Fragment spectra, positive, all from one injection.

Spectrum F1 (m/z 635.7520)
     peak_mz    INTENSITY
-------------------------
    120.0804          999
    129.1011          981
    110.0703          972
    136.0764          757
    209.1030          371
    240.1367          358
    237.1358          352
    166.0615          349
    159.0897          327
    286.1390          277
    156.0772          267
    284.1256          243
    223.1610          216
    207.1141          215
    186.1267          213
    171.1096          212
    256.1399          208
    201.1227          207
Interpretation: Fragments with one fitting formula: 136.0764 C8H10NO+, 120.0804 C8H10N+. It comes off at 6.8 min.

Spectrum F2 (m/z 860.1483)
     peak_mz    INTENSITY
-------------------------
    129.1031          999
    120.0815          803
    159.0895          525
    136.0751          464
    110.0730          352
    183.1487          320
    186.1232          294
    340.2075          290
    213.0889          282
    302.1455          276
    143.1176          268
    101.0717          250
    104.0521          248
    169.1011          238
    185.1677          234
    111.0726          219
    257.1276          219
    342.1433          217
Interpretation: Fragments with one fitting formula: 129.1031 C6H13N2O+, 120.0815 C8H10N+, 101.0717 C4H9N2O+. It comes off at 7.3 min.

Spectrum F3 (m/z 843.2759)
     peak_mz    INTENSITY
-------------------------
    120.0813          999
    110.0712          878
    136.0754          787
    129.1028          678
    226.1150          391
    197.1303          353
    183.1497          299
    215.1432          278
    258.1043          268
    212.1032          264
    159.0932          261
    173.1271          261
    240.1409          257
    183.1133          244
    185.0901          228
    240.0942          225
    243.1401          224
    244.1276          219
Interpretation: Fragments with one fitting formula: 129.1028 C6H13N2O+, 120.0813 C8H10N+. It comes off at 7.0 min.

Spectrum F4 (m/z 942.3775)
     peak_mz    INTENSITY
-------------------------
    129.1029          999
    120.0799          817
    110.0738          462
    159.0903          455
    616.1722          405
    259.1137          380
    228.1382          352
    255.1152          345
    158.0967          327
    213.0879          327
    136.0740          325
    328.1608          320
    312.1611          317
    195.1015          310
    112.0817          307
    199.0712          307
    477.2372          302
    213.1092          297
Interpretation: Fragments with one fitting formula: 158.0967 C11H12N+, 129.1029 C6H13N2O+. It comes off at 7.5 min.

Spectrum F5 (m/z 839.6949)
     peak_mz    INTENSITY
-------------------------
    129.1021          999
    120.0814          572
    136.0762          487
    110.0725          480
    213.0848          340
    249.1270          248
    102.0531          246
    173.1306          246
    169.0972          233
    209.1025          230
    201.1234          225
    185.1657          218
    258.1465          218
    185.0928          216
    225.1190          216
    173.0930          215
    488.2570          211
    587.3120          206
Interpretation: Fragments with one fitting formula: 136.0762 C8H10NO+, 120.0814 C8H10N+. It comes off at 7.2 min.

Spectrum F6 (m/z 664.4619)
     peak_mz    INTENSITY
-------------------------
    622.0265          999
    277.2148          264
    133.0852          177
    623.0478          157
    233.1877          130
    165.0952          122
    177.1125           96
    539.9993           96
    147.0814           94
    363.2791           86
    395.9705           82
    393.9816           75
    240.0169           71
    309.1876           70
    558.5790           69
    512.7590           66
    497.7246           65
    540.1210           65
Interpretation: Best ion formula, uncertain: C34H66NO11+. Much of the strong signal is not assigned to this ion. It comes off at 9.0 min.

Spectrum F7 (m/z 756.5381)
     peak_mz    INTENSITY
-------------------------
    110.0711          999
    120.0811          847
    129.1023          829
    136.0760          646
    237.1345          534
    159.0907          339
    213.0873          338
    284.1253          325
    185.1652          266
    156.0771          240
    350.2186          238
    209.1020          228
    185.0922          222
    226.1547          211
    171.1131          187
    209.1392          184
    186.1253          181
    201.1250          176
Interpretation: Fragments with one fitting formula: 120.0811 C8H10N+. It comes off at 6.8 min.

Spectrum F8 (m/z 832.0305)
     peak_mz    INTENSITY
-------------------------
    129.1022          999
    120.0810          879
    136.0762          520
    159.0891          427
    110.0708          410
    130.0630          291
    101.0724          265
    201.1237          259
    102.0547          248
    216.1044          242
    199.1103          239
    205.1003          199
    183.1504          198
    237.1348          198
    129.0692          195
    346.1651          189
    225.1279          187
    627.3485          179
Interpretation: Fragments with one fitting formula: 136.0762 C8H10NO+, 120.0810 C8H10N+, 102.0547 C4H8NO2+. It comes off at 7.4 min.

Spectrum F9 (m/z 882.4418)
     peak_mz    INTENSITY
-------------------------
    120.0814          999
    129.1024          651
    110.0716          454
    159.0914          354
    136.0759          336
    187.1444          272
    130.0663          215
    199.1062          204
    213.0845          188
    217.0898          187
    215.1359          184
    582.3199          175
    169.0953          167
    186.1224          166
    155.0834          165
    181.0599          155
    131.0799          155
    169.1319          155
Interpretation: Fragments with one fitting formula: 131.0799 C5H11N2O2+, 120.0814 C8H10N+. It comes off at 7.1 min.

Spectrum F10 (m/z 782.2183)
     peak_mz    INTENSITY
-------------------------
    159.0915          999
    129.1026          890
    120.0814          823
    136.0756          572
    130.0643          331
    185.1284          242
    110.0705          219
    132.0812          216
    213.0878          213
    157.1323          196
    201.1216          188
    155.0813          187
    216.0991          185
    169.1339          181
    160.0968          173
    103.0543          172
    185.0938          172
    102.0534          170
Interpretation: Fragments with one fitting formula: 169.1339 C9H17N2O+, 132.0812 C9H10N+, 120.0814 C8H10N+. It comes off at 7.0 min.

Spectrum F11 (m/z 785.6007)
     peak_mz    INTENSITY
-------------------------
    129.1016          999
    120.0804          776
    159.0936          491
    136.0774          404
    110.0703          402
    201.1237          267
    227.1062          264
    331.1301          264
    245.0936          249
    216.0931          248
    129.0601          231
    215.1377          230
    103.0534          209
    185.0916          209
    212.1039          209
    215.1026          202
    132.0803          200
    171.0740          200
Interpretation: Fragments with one fitting formula: 132.0803 C9H10N+, 120.0804 C8H10N+. It comes off at 7.0 min.

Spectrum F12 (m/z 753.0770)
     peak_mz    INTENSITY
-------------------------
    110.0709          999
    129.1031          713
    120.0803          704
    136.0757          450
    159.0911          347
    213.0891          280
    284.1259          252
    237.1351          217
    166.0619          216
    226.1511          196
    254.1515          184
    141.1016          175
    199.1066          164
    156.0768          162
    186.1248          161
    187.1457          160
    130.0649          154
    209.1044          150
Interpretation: Fragments with one fitting formula: 130.0649 C9H8N+, 129.1031 C6H13N2O+, 120.0803 C8H10N+. It comes off at 6.9 min.

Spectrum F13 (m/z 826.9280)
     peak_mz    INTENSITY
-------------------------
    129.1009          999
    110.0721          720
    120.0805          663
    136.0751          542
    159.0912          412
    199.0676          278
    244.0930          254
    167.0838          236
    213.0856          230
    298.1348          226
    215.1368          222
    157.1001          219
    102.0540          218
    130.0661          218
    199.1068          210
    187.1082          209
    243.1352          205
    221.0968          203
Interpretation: Fragments with one fitting formula: 120.0805 C8H10N+, 102.0540 C4H8NO2+. It comes off at 6.9 min.

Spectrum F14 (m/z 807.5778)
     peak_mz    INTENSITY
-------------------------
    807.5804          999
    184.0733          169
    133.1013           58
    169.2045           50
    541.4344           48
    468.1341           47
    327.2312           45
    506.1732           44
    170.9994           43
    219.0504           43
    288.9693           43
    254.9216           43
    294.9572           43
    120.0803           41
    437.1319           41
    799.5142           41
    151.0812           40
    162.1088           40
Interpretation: Fragments with one fitting formula: 133.1013 C10H13+, 120.0803 C8H10N+. It comes off at 11.3 min.

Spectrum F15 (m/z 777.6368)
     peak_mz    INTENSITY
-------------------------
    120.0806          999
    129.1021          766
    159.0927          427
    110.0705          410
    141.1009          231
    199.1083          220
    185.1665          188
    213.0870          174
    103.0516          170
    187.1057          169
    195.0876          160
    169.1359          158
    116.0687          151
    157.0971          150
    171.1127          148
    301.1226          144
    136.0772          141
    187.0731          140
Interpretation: Fragments with one fitting formula: 120.0806 C8H10N+. It comes off at 7.0 min.

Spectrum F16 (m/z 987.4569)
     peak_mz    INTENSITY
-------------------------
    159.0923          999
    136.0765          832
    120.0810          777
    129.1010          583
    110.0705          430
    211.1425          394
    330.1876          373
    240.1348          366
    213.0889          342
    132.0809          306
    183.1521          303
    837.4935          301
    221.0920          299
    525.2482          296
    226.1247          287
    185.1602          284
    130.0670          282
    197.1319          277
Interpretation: Fragments with one fitting formula: 136.0765 C8H10NO+, 132.0809 C9H10N+, 120.0810 C8H10N+. It comes off at 7.2 min.

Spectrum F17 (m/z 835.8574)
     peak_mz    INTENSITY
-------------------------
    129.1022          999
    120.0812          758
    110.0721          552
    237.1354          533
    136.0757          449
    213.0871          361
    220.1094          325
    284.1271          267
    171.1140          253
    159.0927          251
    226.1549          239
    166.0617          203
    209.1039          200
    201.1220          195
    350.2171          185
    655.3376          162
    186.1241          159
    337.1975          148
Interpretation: Fragments with one fitting formula: 120.0812 C8H10N+. It comes off at 6.9 min.

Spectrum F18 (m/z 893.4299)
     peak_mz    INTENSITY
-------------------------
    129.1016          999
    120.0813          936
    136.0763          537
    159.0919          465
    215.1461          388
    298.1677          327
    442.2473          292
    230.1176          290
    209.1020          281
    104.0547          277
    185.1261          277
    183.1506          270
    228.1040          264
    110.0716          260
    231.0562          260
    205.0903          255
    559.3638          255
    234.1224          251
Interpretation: Fragments with one fitting formula: 136.0763 C8H10NO+, 120.0813 C8H10N+. It comes off at 7.8 min.

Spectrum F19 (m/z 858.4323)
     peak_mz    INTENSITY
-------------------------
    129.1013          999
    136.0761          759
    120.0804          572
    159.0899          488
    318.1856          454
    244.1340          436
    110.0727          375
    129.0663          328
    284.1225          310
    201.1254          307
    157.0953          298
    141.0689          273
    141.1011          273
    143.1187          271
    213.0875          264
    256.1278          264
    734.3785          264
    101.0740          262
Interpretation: Fragments with one fitting formula: 143.1187 C7H15N2O+, 136.0761 C8H10NO+, 120.0804 C8H10N+. It comes off at 7.4 min.

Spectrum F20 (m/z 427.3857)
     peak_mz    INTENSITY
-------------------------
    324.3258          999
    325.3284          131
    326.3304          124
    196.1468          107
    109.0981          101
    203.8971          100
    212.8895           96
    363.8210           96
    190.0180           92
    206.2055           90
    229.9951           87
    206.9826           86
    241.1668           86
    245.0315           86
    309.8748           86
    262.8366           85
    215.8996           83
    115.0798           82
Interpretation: Candidate ion formulas, none certain: C25H51N2O3+ (score 0.10, explains 33%). It comes off at 9.5 min.

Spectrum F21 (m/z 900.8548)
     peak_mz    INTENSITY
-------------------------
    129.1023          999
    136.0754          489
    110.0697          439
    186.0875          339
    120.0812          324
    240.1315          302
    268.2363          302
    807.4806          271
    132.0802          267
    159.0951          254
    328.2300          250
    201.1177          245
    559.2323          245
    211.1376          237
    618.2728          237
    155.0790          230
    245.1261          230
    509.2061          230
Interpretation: Fragments with one fitting formula: 132.0802 C9H10N+, 120.0812 C8H10N+. It comes off at 8.1 min.

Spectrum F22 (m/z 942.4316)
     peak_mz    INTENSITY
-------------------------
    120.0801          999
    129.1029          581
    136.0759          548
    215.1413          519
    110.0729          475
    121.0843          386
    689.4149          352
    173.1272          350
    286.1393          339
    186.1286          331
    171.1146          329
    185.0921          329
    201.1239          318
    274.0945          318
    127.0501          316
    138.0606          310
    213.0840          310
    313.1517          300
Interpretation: Fragments with one fitting formula: 129.1029 C6H13N2O+. It comes off at 7.8 min.

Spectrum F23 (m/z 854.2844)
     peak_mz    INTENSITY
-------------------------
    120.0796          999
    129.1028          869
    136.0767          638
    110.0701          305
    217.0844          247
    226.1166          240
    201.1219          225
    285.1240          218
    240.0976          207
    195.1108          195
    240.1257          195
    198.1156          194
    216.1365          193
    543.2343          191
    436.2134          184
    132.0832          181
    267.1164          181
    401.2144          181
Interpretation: Fragments with one fitting formula: 129.1028 C6H13N2O+. It comes off at 7.6 min.

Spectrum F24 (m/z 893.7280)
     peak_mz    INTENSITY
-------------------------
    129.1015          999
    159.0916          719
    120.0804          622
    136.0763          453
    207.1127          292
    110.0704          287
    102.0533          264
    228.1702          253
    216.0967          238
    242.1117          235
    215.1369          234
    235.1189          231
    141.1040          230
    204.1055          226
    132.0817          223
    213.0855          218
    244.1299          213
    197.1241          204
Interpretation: Fragments with one fitting formula: 136.0763 C8H10NO+, 120.0804 C8H10N+, 102.0533 C4H8NO2+. It comes off at 7.1 min.

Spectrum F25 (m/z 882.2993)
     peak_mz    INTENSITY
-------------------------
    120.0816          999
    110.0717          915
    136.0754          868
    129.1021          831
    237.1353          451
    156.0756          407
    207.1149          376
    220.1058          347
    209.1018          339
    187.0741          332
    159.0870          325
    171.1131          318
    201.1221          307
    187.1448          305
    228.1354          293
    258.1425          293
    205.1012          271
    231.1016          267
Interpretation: Fragments with one fitting formula: 120.0816 C8H10N+. It comes off at 7.0 min.

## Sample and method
Species: Homo sapiens
Acquired on: maXis
Sample: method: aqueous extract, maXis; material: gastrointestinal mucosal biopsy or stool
Study: Human dataset
Repository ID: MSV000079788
